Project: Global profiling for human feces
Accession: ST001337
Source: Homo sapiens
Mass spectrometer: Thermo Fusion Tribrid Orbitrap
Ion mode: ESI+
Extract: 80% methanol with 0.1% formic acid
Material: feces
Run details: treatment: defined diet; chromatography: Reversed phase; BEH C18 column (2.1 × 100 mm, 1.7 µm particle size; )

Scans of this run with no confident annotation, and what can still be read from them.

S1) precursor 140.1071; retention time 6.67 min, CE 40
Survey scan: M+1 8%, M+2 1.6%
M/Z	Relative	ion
55.0545	19	C4H7+ (C4H7NO lost)
67.0544	26	C5H7+ (C3H7NO lost)
70.0402	25
71.0607	100
79.0546	9	C6H7+ (C2H7NO lost)
81.0451	8
84.0810	10	C5H10N+ (C3H4O lost)
94.0653	17	C6H8N+ (C2H6O lost)
95.0859	32	C7H11+ (CH3NO lost)
96.0447	11	C5H6NO+ (C3H8 lost)
96.0560	10
107.0732	8
110.0603	53	C6H8NO+ (C2H6 lost)
111.0680	34
112.0759	12	C6H10NO+ (C2H4 lost)
122.0966	20	C8H12N+ (H2O lost)
123.0806	14	C8H11O+ (NH3 lost)
140.1074	94	C8H14NO+ precursor
Assignment: Ion C8H14NO+, likely [M+H]+ of C8H13NO; structure open.

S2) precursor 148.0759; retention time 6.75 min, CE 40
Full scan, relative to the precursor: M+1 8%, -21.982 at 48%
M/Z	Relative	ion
55.0181	13	C3H3O+ (C6H7N lost)
77.0390	7	C6H5+ phenyl
79.0549	9	C6H7+ (C3H3NO lost)
84.0448	3
91.0543	5	C7H7+ benzyl/tropylium
94.0655	21	C6H8N+ (C3H2O lost)
95.0495	16	C6H7O+ (C3H3N lost)
103.0546	29	C8H7+ (CH3NO lost)
106.0654	92	C7H8N+ (C2H2O lost)
118.0655	5	C8H8N+ (CH2O lost)
120.0812	10	C8H10N+ (CO lost)
130.0653	26	C9H8N+ (H2O lost)
148.0759	100	C9H10NO+ precursor
Assignment: [M+H]+ of C9H9NO, probably O=C1CCc2ccccc2N1.
Structure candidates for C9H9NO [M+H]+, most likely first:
O=C1CCc2ccccc2N1 (0.82)
not listed (0.18)

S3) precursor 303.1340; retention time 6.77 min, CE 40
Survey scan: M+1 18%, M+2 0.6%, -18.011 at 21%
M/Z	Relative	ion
55.0546	41	C4H7+
67.0545	93	C5H7+
79.0549	35	C6H7+
91.0543	36	C7H7+
95.0493	52	C6H7O+
122.0602	32	C7H8NO+
124.0759	47	C7H10NO+
156.0812	30	C11H10N+
198.0905	33
199.0860	34
201.1389	35	C13H17N2+
213.0662	33	C12H9N2O2+ (C4H10O2 lost)
215.0819	64	C12H11N2O2+ (C4H8O2 lost)
228.0889	31
229.1341	48	C14H17N2O+ (C2H2O3 lost)
243.1125	77	C14H15N2O2+ (C2H4O2 lost)
257.1278	100
285.1235	91	C16H17N2O3+ (H2O lost)
Assignment: Tentative composition C16H19N2O4+.

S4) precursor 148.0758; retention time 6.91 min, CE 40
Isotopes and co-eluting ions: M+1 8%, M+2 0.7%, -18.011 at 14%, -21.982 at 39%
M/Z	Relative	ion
55.0182	13	C3H3O+ (C6H7N lost)
77.0389	9	C6H5+ phenyl
79.0545	9	C6H7+ (C3H3NO lost)
84.0444	4	C4H6NO+ (C5H4 lost)
91.0544	4	C7H7+ benzyl/tropylium
94.0654	19	C6H8N+ (C3H2O lost)
95.0493	14	C6H7O+ (C3H3N lost)
103.0544	31	C8H7+ (CH3NO lost)
106.0653	89	C7H8N+ (C2H2O lost)
120.0808	8	C8H10N+ (CO lost)
130.0653	28	C9H8N+ (H2O lost)
148.0758	100	C9H10NO+ precursor
Assignment: [M+H]+ of C9H9NO, probably O=C1CCc2ccccc2N1.
Structure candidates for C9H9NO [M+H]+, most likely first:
O=C1CCc2ccccc2N1 (0.82)
not listed (0.18)

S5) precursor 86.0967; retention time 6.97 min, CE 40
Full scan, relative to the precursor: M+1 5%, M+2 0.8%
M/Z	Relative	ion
56.0498	9	C3H6N+ (C2H6 lost)
57.0578	5
69.0338	4
69.0701	18	C5H9+ (NH3 lost)
86.0967	100	C5H12N+ precursor
Assignment: Tentative composition C5H12N+.
Structure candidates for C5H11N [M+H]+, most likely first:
pent-1-en-2-amine, C=C(N)CCC (0.13)
Piperidine, C1CCNCC1 (0.09)
3-methylbutan-2-imine, CC(=N)C(C)C (0.08)
3-methylbut-1-en-1-amine, CC(C)C=CN (0.06)
Cyclopentylamine, NC1CCCC1 (0.03)
not listed (0.61)

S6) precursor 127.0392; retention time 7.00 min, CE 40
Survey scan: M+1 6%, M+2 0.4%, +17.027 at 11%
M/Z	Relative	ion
51.0233	1	C4H3+ (C2H4O3 lost)
53.0389	21	C4H5+ (C2H2O3 lost)
54.0342	3
55.0181	6	C3H3O+ (C3H4O2 lost)
55.0546	1	C4H7+ (C2O3 lost)
56.0499	2
67.0183	1	C4H3O+ (C2H4O2 lost)
68.9976	1	C3HO2+ (C3H6O lost)
71.0132	1	C3H3O2+ (C3H4O lost)
79.0544	7
81.0338	5	C5H5O+ (CH2O2 lost)
81.0702	22
82.0292	2
84.0449	2
84.0812	1
109.0284	8	C6H5O2+ (H2O lost)
110.0241	3
127.0393	100	C6H7O3+ precursor
Assignment: Ion formula C6H7O3+; adduct and structure open. Class: Pyrans.

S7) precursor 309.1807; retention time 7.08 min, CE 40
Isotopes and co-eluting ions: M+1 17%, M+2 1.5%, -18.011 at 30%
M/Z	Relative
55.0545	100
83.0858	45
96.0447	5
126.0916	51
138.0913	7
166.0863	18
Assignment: Tentative formulas, best first: C16H25N2O4+ 0.90. If right, neutral C16H24N2O4, [M+H]+. If C16H25N2O4+: assigned ions: 166.0863 C9H12NO2+, 138.0913 C8H12NO+, 126.0916 C7H12NO+, 96.0447 C5H6NO+, 83.0858 C6H11+, 55.0545 C4H7+. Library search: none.

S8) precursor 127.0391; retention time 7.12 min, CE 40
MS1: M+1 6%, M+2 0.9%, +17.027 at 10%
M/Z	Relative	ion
51.0232	1	C4H3+ (C2H4O3 lost)
53.0388	24	C4H5+ (C2H2O3 lost)
54.0342	3
55.0182	8	C3H3O+ (C3H4O2 lost)
55.0545	2	C4H7+ (C2O3 lost)
56.0498	2
68.9973	1	C3HO2+ (C3H6O lost)
71.0131	1	C3H3O2+ (C3H4O lost)
71.0493	2	C4H7O+ (C2O2 lost)
79.0545	7
81.0337	6	C5H5O+ (CH2O2 lost)
81.0451	1
81.0702	25
84.0444	2
99.0444	1	C5H7O2+ (CO lost)
109.0287	8	C6H5O2+ (H2O lost)
110.0239	3
127.0392	100	C6H7O3+ precursor
Assignment: Ion formula C6H7O3+; adduct and structure open. Class: Pyrans.

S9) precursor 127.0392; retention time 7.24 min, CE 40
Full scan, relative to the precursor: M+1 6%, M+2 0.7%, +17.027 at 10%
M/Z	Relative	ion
51.0232	1	C4H3+ (C2H4O3 lost)
53.0389	24	C4H5+ (C2H2O3 lost)
54.0342	4
55.0181	7	C3H3O+ (C3H4O2 lost)
55.0546	3	C4H7+ (C2O3 lost)
56.0498	3
67.0545	2
68.9976	2	C3HO2+ (C3H6O lost)
71.0131	2	C3H3O2+ (C3H4O lost)
71.0495	2	C4H7O+ (C2O2 lost)
79.0545	6
81.0338	5	C5H5O+ (CH2O2 lost)
81.0701	25
82.0291	1
84.0446	1
109.0286	9	C6H5O2+ (H2O lost)
110.0239	2
127.0392	100	C6H7O3+ precursor
Assignment: Ion formula C6H7O3+; adduct and structure open.

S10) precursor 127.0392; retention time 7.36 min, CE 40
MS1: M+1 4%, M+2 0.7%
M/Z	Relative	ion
51.0234	1	C4H3+ (C2H4O3 lost)
53.0388	24	C4H5+ (C2H2O3 lost)
54.0341	4
55.0181	7	C3H3O+ (C3H4O2 lost)
56.0498	2
57.0337	2	C3H5O+ (C3H2O2 lost)
67.0183	1	C4H3O+ (C2H4O2 lost)
68.9975	2	C3HO2+ (C3H6O lost)
71.0494	2	C4H7O+ (C2O2 lost)
79.0545	6
81.0338	6	C5H5O+ (CH2O2 lost)
81.0452	1
81.0701	26
82.0291	1
84.0447	3
109.0285	9	C6H5O2+ (H2O lost)
110.0242	3
127.0392	100	C6H7O3+ precursor
Assignment: Ion formula C6H7O3+; adduct and structure open.

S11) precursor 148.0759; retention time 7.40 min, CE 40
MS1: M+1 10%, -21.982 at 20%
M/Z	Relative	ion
51.0233	2	C4H3+ (C5H7NO lost)
77.0388	17	C6H5+ (C3H5NO lost)
79.0545	5	C6H7+ (C3H3NO lost)
91.0545	4	C7H7+ (C2H3NO lost)
93.0577	2
93.0703	2	C7H9+ (C2HNO lost)
94.0653	4	C6H8N+ (C3H2O lost)
95.0493	29	C6H7O+ (C3H3N lost)
103.0545	37	C8H7+ (CH3NO lost)
104.0497	22	C7H6N+ (C2H4O lost)
105.0337	32	C7H5O+ (C2H5N lost)
105.0577	5
106.0654	13	C7H8N+ (C2H2O lost)
118.0653	3	C8H8N+ (CH2O lost)
120.0810	25	C8H10N+ (CO lost)
130.0653	38	C9H8N+ (H2O lost)
133.0524	37	C8H7NO+•
148.0758	100	C9H10NO+ precursor
Assignment: [M+H]+ of C9H9NO; best candidate, uncertain: 3-methyl-2-oxindole, CC1C(O)=Nc2ccccc21.
Structure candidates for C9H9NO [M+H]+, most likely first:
3-methyl-2-oxindole, CC1C(O)=Nc2ccccc21 (0.61)
2-methyl-1H-indol-3-ol, Cc1[nH]c2ccccc2c1O (0.06)
not listed (0.33)

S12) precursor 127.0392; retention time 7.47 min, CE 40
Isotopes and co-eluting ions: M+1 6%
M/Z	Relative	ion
51.0232	2	C4H3+ (C2H4O3 lost)
53.0389	24	C4H5+ (C2H2O3 lost)
54.0341	4
55.0181	9	C3H3O+ (C3H4O2 lost)
56.0498	2
57.0339	1	C3H5O+ (C3H2O2 lost)
67.0182	1	C4H3O+ (C2H4O2 lost)
67.0546	2
68.9974	2	C3HO2+ (C3H6O lost)
71.0131	2	C3H3O2+ (C3H4O lost)
71.0494	2	C4H7O+ (C2O2 lost)
79.0544	6
81.0336	6	C5H5O+ (CH2O2 lost)
81.0701	25
84.0447	2
109.0287	8	C6H5O2+ (H2O lost)
110.0239	3
127.0392	100	C6H7O3+ precursor
Assignment: Ion formula C6H7O3+; adduct and structure open.

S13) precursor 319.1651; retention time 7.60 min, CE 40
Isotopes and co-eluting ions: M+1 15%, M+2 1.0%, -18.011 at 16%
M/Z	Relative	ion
67.0545	4	C5H7+
79.0544	6	C6H7+
93.0701	6	C7H9+
95.0858	4	C7H11+
106.0655	33	C7H8N+
107.0732	10	C7H9N+•
108.0810	4
120.0811	6	C8H10N+
124.0757	7	C7H10NO+
132.0809	6	C9H10N+
134.0605	13	C8H8NO+
135.0679	5
136.0757	7	C8H10NO+
138.0917	4	C8H12NO+
148.0759	100	C9H10NO+
149.0839	3
166.0865	65	C9H12NO2+
194.0815	16	C10H12NO3+
Assignment: Ion C17H23N2O4+, likely [M+H]+ of C17H22N2O4; structure open.

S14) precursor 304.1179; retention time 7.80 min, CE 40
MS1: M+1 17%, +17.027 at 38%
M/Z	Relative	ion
55.0546	15	C4H7+
65.0390	29	C5H5+
67.0546	38	C5H7+
83.0494	19	C5H7O+
91.0545	28	C7H7+
93.0704	14	C7H9+
94.0654	35	C6H8N+
95.0494	20	C6H7O+
108.0811	32	C7H10N+
121.0651	20	C8H9O+
122.0605	42	C7H8NO+
136.0759	19	C8H10NO+
138.0915	30	C8H12NO+
145.0895	16	C10H11N+•
164.0709	100	C9H10NO2+
174.0918	14	C11H12NO+
230.1172	23	C14H16NO2+ (C2H2O3 lost)
258.1095	53
Assignment: Tentative composition C16H18NO5+.

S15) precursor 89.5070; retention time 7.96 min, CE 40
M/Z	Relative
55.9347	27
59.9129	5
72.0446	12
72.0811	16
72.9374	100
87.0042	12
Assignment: No formula scored well. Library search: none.
